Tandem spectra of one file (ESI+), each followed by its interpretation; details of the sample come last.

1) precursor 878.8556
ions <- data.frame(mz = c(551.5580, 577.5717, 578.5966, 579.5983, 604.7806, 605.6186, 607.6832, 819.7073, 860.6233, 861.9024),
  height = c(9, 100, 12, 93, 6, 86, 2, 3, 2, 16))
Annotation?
Ion formula probably C56H112NO5+. A better scan would help confirm this. RT = 4394 s

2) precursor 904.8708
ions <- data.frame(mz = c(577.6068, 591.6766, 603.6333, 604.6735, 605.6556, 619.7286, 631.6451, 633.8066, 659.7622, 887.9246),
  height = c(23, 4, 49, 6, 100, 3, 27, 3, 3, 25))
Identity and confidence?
Ion formula probably C58H114NO5+. A better scan would help confirm this. RT = 4394 s

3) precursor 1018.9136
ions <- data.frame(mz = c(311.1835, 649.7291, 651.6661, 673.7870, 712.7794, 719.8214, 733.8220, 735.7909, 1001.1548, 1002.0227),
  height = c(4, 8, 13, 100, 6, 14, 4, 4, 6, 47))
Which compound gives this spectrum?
Ion formula probably C67H120NO5+. A better scan would help confirm this. RT = 4395 s

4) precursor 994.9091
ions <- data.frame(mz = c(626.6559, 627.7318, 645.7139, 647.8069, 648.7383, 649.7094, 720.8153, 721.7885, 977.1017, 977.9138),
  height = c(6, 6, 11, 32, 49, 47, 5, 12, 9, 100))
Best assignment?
Ion formula probably C65H118NO5+. What was isolated is the M+2 isotope of that ion. RT = 4397 s

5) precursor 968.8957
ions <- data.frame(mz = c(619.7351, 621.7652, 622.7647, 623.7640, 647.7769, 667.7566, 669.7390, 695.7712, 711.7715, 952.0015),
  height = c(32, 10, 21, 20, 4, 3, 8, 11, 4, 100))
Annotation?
Ion formula probably C63H118NO5+. A better scan would help confirm this. Some main peaks are unassigned, so the spectrum may be mixed. RT = 4398 s

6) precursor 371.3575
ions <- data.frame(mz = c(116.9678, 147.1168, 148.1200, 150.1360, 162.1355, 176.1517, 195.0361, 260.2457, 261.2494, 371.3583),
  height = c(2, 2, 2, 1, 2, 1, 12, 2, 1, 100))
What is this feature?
By mass alone: 147.1168 C11H15+. RT = 4398 s

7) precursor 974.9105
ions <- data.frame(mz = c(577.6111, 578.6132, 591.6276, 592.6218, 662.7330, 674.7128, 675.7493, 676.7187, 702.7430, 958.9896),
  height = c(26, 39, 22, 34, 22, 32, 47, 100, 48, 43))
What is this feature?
Ion formula probably C62H120NO6+. RT = 4400 s

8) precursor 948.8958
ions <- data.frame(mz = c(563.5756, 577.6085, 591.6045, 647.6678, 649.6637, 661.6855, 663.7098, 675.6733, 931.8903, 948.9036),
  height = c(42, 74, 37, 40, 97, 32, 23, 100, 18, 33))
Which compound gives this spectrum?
Ion formula probably C60H118NO6+. RT = 4402 s

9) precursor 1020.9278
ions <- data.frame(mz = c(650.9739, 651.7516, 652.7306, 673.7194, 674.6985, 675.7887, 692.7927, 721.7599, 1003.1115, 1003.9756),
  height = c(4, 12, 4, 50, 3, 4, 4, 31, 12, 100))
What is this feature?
Ion formula probably C67H122NO5+. A better scan would help confirm this. RT = 4404 s

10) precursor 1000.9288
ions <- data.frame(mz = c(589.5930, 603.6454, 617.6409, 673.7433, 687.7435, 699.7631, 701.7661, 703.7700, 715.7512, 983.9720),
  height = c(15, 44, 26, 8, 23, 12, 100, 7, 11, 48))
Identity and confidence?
Ion formula probably C64H122NO6+. A better scan would help confirm this. RT = 4405 s

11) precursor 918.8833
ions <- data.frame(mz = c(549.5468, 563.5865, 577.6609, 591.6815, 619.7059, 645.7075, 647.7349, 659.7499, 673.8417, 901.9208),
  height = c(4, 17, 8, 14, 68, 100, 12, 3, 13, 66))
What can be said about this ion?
Ion formula probably C59H116NO5+. A better scan would help confirm this. RT = 4408 s

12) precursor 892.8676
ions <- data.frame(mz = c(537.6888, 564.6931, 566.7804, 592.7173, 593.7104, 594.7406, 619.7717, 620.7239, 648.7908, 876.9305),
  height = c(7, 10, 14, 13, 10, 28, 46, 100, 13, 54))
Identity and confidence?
Ion formula probably C57H114NO5+. A better scan would help confirm this. RT = 4408 s

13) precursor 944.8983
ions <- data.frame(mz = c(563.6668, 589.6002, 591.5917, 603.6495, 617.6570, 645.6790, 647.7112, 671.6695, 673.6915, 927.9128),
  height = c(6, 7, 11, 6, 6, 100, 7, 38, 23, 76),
  assignment = c(NA, NA, NA, NA, "C43H85O+", NA, NA, "C46H87O2+", NA, NA))
Best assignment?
Ion formula probably C61H118NO5+. A better scan would help confirm this. RT = 4409 s

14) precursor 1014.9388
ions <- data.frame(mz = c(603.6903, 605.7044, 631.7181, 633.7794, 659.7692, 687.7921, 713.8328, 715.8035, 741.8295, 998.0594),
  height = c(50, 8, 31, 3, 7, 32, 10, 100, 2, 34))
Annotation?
Ion formula probably C65H124NO6+. A better scan would help confirm this. RT = 4413 s

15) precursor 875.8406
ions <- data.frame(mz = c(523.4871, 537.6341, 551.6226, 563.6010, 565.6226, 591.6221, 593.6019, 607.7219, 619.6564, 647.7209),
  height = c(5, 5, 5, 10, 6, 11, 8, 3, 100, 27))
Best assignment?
Ion formula probably C57H111O5+. A better scan would help confirm this. RT = 4414 s

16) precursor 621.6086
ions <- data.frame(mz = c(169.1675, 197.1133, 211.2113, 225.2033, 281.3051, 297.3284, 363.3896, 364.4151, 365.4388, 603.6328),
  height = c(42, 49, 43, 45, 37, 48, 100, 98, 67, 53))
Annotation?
Unassigned. RT = 4415 s

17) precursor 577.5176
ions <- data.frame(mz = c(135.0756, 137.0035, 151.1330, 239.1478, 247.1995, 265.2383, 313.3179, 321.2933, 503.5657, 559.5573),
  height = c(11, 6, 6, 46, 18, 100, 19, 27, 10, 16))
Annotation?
Ion formula probably C37H69O4+. A better scan would help confirm this. RT = 4416 s

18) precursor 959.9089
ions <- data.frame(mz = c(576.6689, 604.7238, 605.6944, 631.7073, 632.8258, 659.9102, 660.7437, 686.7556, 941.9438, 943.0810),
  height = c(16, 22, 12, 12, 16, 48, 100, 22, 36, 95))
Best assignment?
Ion formula probably C61H119N2O5+. Another ion of the same compound would help confirm this. RT = 4417 s

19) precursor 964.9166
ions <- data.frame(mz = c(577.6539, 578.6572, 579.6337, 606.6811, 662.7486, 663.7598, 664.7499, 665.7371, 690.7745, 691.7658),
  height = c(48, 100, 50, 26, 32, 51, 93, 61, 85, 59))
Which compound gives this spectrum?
Ion formula probably C61H120NO6+. What was isolated is the M+2 isotope of that ion. RT = 4419 s

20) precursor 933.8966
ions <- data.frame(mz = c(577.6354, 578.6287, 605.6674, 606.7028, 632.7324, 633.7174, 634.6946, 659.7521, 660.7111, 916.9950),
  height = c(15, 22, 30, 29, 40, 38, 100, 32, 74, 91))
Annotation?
Ion formula probably C59H117N2O5+. A better scan would help confirm this. RT = 4420 s

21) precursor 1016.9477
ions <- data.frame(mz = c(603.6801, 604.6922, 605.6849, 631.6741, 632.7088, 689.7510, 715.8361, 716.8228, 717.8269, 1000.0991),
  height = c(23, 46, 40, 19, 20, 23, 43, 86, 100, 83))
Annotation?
Ion formula probably C65H124NO6+. What was isolated is the M+2 isotope of that ion. RT = 4422 s

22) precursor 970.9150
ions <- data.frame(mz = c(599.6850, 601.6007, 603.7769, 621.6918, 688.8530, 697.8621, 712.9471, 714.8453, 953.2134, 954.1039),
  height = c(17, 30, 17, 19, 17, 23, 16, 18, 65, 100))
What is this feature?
Ion formula probably C63H120NO5+. A better scan would help confirm this. RT = 4424 s

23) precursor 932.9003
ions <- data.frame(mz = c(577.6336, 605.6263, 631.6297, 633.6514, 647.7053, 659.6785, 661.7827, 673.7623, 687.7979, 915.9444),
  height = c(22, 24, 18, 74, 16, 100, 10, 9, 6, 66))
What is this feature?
Ion formula probably C60H118NO5+. RT = 4426 s

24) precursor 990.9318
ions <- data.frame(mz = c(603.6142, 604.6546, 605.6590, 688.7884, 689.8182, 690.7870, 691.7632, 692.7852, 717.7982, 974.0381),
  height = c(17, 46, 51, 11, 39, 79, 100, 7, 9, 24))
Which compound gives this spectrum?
Ion formula probably C63H122NO6+. What was isolated is the M+2 isotope of that ion. RT = 4427 s

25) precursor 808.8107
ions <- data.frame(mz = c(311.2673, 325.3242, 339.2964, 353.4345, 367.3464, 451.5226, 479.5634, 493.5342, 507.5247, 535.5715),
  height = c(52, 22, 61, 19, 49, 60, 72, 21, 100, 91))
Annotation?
Ion formula probably C52H106NO4+. A better scan would help confirm this. RT = 4431 s

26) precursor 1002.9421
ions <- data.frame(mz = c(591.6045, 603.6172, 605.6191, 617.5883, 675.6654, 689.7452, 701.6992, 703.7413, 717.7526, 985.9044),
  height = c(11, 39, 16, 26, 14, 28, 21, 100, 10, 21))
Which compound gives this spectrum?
Ion formula probably C64H124NO6+. RT = 4435 s

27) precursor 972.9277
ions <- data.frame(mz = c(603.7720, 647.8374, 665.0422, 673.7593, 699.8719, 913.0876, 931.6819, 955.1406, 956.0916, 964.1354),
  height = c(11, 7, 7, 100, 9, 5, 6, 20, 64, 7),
  assignment = c(NA, NA, NA, "C48H97+", NA, NA, NA, NA, NA, NA))
Identity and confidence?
Ion formula probably C63H122NO5+. A better scan would help confirm this. RT = 4439 s

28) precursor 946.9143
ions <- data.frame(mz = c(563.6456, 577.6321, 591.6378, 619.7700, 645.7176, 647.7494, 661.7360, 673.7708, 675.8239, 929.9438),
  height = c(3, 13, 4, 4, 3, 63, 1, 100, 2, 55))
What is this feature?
Ion formula probably C61H120NO5+. A better scan would help confirm this. RT = 4441 s

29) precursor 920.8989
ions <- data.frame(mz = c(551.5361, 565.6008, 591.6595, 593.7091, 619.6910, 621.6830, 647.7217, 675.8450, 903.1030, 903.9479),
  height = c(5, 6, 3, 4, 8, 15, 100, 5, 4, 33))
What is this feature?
Ion formula probably C59H118NO5+. A better scan would help confirm this. RT = 4441 s

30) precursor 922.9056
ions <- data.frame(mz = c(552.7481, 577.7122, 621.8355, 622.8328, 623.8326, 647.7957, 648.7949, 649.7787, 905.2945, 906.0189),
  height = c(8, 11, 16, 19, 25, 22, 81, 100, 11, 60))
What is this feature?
Ion formula probably C59H118NO5+. What was isolated is the M+2 isotope of that ion. RT = 4442 s

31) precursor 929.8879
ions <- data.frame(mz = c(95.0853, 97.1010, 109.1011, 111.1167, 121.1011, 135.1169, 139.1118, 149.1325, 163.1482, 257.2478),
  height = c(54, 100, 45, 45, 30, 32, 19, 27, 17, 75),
  assignment = c("C7H11+", "C7H13+", "C8H13+", "C8H15+", "C9H13+", "C10H15+", "C9H15O+", "C11H17+", "C12H19+", "C16H33O2+"))
Identity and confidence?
Likely formula C61H116O5 ([M+H]+, ion C61H117O5+). RT = 4442 s

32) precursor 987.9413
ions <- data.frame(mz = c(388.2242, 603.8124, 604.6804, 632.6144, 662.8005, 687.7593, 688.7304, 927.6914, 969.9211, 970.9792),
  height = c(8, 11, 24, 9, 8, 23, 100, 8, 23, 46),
  assignment = c(NA, NA, NA, NA, NA, NA, "C47H94NO+", NA, NA, NA))
Identity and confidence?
Ion formula probably C63H123N2O5+. Another ion of the same compound would help confirm this. RT = 4444 s

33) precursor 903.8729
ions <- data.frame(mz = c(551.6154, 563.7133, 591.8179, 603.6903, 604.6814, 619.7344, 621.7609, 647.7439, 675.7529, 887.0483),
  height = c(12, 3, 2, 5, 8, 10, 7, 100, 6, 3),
  assignment = c(NA, NA, NA, NA, NA, NA, NA, "C46H95+", NA, NA))
What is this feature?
Ion formula probably C59H115O5+. RT = 4449 s

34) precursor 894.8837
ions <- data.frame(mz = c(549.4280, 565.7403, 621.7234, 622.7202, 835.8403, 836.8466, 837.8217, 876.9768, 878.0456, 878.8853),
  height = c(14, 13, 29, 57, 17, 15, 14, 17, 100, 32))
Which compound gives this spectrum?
Ion formula probably C57H116NO5+. A better scan would help confirm this. RT = 4452 s

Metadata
Organism or sample type: Homo sapiens
MS platform: LTQ Orbitrap Velos
This injection: material: Calu-3 2B4 cells; time: 3 hours; treatment: MERS-CoV expressing RFP infection; method: lipidomics, positive mode
Project: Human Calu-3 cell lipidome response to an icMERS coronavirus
